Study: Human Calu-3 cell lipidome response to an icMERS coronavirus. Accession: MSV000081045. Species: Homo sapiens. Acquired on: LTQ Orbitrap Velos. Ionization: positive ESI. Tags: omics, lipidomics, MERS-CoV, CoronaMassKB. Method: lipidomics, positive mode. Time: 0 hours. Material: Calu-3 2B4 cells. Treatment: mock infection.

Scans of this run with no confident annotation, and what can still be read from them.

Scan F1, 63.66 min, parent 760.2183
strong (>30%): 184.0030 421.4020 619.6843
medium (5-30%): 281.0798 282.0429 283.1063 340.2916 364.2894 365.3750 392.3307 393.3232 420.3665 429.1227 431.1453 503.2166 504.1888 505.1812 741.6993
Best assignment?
Likely siloxane background ion. This scan alone may not settle the call. (p = 0.93)

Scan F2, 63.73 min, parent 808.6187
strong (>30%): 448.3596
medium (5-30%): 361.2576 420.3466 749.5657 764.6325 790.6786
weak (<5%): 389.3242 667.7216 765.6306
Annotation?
The ion is C47H87NO7P+. This scan alone may not settle the call.

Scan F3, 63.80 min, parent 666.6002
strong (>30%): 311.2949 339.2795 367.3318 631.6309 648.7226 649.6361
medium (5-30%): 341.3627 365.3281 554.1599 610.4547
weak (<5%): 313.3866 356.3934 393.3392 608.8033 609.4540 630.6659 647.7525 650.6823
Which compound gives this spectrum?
Best ion formula, uncertain: C41H80NO5+.

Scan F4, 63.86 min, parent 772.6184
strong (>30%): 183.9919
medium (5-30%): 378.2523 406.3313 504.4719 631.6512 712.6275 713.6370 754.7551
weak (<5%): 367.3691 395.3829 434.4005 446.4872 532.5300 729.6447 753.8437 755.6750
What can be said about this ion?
C44H87NO7P+; most likely C44H86NO7P as [M+H]+. No structure assigned. Class: Glycerophospholipids. This scan alone may not settle the call. (p = 0.89).
Peak assignments: 406.3313: C25H44NO3+; 183.9919: C7H5O4P+•

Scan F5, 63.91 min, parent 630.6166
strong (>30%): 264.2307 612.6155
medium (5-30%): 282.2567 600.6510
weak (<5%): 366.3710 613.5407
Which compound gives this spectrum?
The ion is C42H80NO2+. This scan alone may not settle the call. Some main peaks are unassigned, so the spectrum may be mixed.

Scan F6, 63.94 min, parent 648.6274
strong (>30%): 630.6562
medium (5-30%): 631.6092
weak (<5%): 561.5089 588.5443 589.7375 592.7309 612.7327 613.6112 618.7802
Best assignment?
Best ion formula, uncertain: C42H82NO3+. This scan alone may not settle the call. Some main peaks are unassigned, so the spectrum may be mixed.

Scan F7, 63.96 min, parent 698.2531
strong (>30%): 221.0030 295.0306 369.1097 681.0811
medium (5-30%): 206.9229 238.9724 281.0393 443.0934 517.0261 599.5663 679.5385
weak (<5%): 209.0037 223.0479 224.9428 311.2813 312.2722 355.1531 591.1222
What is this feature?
Likely siloxane background ion. This scan alone may not settle the call. (p = 0.93)

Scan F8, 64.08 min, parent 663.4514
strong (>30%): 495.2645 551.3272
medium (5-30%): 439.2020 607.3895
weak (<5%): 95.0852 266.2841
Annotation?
Likely Tris(2,4-di-tert-butylphenyl)phosphate, CC(C)(C)c1ccc(OP(=O)(Oc2ccc(C(C)(C)C)cc2C(C)(C)C)Oc2ccc(C(C)(C)C)cc2C(C)(C)C)c(C(C)(C)C)c1 or a close isomer (C42H63O4P, [M+H]+). (p = 0.75).
Peak assignments: 607.3895: C38H56O4P+ loss of C4H8; 551.3272: C34H48O4P+; 495.2645: C30H40O4P+; 439.2020: C26H32O4P+
Ranked candidates for C42H63O4P [M+H]+: 40% Tris(2,4-di-tert-butylphenyl)phosphate, CC(C)(C)c1ccc(OP(=O)(Oc2ccc(C(C)(C)C)cc2C(C)(C)C)Oc2ccc(C(C)(C)C)cc2C(C)(C)C)c(C(C)(C)C)c1; 4% tris(3,5-ditert-butylphenyl) phosphate, CC(C)(C)c1cc(OP(=O)(Oc2cc(C(C)(C)C)cc(C(C)(C)C)c2)Oc2cc(C(C)(C)C)cc(C(C)(C)C)c2)cc(C(C)(C)C)c1; 56% other

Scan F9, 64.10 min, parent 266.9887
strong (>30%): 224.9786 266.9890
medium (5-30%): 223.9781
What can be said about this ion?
Likely inorganic or metal-containing ion. (p = 0.80)

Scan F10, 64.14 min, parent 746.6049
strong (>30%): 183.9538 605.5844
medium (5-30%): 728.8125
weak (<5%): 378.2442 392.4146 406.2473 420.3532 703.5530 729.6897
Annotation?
Best ion formula, uncertain: C42H85NO7P+.

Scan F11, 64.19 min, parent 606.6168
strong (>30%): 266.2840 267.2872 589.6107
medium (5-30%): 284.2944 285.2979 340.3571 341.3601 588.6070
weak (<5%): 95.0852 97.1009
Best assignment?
C40H80NO2+; most likely C40H79NO2 as [M+H]+. No structure assigned. (p = 0.89).
Peak assignments: 588.6070: C40H78NO+ loss of H2O; 340.3571: C22H46NO+; 284.2944: C18H38NO+; 266.2840: C18H36N+
Ranked candidates for C40H79NO2 [M+H]+: 30% N-[(E,2S,3R)-3-hydroxyoctadec-4-en-2-yl]docosanamide, CCCCCCCCCCCCCC=CC(O)C(C)NC(=O)CCCCCCCCCCCCCCCCCCCCC; 70% other

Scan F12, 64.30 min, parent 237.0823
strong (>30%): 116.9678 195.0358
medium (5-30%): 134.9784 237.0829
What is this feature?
Probably not a sample metabolite as such: calcium adduct ion, CaC8H21O3S+. (p = 0.93)

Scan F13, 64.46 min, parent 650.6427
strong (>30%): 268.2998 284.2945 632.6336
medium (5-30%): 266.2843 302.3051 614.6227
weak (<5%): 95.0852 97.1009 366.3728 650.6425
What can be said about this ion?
Tentatively the lipid Cer 42:1;O2 (C42H83NO3, [M+H]+). (p = 0.67).
Peak assignments: 650.6425: C42H84NO3+ (precursor); 632.6336: C42H82NO2+ loss of H2O; 614.6227: C42H80NO+ loss of 2 H2O; 302.3051: C18H40NO2+; 284.2945: C18H38NO+; 268.2998: C18H38N+; 266.2843: C18H36N+

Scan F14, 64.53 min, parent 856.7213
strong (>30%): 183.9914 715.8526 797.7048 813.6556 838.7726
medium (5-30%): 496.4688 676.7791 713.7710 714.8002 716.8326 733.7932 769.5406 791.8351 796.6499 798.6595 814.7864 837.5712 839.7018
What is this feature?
Best ion formula, uncertain: C50H98NO9+. This scan alone may not settle the call. Some main peaks are unassigned, so the spectrum may be mixed.

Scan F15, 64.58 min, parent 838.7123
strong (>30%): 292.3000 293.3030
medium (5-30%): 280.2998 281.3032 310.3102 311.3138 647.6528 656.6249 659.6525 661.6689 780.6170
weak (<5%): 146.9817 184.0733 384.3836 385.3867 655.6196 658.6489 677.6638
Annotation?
Tentatively the lipid HexCer 44:2;O2 (C50H95NO8, [M+H]+). (p = 0.58).
Peak assignments: 656.6249: C48H80+•; 655.6196: C41H83O5+; 310.3102: C20H40NO+; 292.3000: C20H38N+; 280.2998: C19H38N+

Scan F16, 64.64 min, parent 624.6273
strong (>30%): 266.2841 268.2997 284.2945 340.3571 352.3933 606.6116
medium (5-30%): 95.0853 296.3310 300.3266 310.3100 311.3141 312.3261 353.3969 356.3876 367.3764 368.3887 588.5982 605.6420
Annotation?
The ion is C40H82NO3+. Class: Sphingolipids. (p = 1.00).
Peak assignments: 368.3887: C24H50NO+; 356.3876: C23H50NO+; 352.3933: C24H50N+; 340.3571: C22H46NO+; 312.3261: C20H42NO+; 310.3100: C20H40NO+; 300.3266: C19H42NO+; 296.3310: C20H42N+; 284.2945: C18H38NO+; 268.2997: C18H38N+; 266.2841: C18H36N+; 95.0853: C7H11+

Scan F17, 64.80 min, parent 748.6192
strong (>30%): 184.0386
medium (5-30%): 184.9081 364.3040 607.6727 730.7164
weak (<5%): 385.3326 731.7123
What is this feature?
Ranked ion formulas (unconfirmed): C42H87NO7P+ (48% of fragment height). The first would be C42H86NO7P as [M+H]+. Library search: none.

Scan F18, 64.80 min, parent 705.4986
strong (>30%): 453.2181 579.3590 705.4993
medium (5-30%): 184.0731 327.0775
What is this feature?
Best ion formula, uncertain: C45H70O4P+. This scan alone may not settle the call. (p = 0.71).
Peak assignments: 705.4993: C45H70O4P+ (precursor); 579.3590: C36H52O4P+; 453.2181: C27H34O4P+; 327.0775: C18H16O4P+
Ranked candidates for C45H69O4P [M+H]+: 5% tris(4-nonylphenyl) phosphate, CCCCCCCCCc1ccc(OP(=O)(Oc2ccc(CCCCCCCCC)cc2)Oc2ccc(CCCCCCCCC)cc2)cc1; 5% tris(2-nonylphenyl) phosphate, CCCCCCCCCc1ccccc1OP(=O)(Oc1ccccc1CCCCCCCCC)Oc1ccccc1CCCCCCCCC; 90% other

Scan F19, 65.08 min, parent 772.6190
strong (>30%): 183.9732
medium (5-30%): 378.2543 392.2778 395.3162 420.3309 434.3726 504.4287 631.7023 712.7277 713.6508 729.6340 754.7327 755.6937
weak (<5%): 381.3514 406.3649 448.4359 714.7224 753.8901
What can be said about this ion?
Best ion formula, uncertain: C44H87NO7P+. Some main peaks are unassigned, so the spectrum may be mixed.

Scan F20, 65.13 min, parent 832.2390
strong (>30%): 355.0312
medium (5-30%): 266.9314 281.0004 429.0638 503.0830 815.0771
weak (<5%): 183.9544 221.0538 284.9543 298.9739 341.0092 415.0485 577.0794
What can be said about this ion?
Likely siloxane background ion. This scan alone may not settle the call. (p = 0.93)

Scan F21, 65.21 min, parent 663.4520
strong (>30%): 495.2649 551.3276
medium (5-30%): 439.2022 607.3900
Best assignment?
Likely Tris(2,4-di-tert-butylphenyl)phosphate, CC(C)(C)c1ccc(OP(=O)(Oc2ccc(C(C)(C)C)cc2C(C)(C)C)Oc2ccc(C(C)(C)C)cc2C(C)(C)C)c(C(C)(C)C)c1 or a close isomer (C42H63O4P, [M+H]+). Class: Organic phosphoric acids and derivatives. (p = 0.75).
Peak assignments: 607.3900: C38H56O4P+ loss of C4H8; 551.3276: C34H48O4P+; 495.2649: C30H40O4P+; 439.2022: C26H32O4P+
Ranked candidates for C42H63O4P [M+H]+: 40% Tris(2,4-di-tert-butylphenyl)phosphate, CC(C)(C)c1ccc(OP(=O)(Oc2ccc(C(C)(C)C)cc2C(C)(C)C)Oc2ccc(C(C)(C)C)cc2C(C)(C)C)c(C(C)(C)C)c1; 4% tris(3,5-ditert-butylphenyl) phosphate, CC(C)(C)c1cc(OP(=O)(Oc2cc(C(C)(C)C)cc(C(C)(C)C)c2)Oc2cc(C(C)(C)C)cc(C(C)(C)C)c2)cc(C(C)(C)C)c1; 56% other

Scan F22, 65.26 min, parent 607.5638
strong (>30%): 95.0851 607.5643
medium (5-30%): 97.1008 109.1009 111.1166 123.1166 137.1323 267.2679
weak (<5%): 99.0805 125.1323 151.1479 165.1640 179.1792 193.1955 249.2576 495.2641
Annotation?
The ion is C39H75O4+. Class: Glycerolipids. (p = 1.00).
Peak assignments: 607.5643: C39H75O4+ (precursor); 267.2679: C18H35O+; 249.2576: C18H33+; 151.1479: C11H19+; 137.1323: C10H17+; 125.1323: C9H17+; 123.1166: C9H15+; 111.1166: C8H15+; 109.1009: C8H13+; 97.1008: C7H13+; 95.0851: C7H11+

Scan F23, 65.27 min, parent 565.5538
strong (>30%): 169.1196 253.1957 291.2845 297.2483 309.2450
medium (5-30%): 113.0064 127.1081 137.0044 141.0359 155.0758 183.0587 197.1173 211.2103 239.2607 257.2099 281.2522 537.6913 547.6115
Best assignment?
Best ion formula, uncertain: C37H73O3+. Another ion of the same compound would help confirm this.

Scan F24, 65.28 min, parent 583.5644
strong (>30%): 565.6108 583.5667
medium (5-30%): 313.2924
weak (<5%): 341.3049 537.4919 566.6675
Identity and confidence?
Best ion formula, uncertain: C37H75O4+. This scan alone may not settle the call. Some main peaks are unassigned, so the spectrum may be mixed.

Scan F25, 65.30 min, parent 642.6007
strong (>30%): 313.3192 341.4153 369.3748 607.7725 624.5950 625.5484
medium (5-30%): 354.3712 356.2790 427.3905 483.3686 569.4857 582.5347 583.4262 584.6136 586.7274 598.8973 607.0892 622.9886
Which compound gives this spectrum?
Best ion formula, uncertain: C39H80NO5+.
